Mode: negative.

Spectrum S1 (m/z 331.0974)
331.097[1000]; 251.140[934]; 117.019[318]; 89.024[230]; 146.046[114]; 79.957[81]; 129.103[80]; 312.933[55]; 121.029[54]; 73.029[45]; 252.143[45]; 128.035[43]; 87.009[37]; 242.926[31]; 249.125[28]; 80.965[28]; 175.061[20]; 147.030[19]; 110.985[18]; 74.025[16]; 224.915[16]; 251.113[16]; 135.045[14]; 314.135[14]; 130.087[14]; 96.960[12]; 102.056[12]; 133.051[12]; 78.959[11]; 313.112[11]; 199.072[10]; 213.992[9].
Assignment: Losses from the precursor: SO3 to 251.140. Tentative formulas, best first: C13H19N2O6S- (score 0.41, explains 80%). RT = 0.9 min Collision energy 30.

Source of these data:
Mass spectrometer: Thermo Scientific Q Exactive Plus
Accession: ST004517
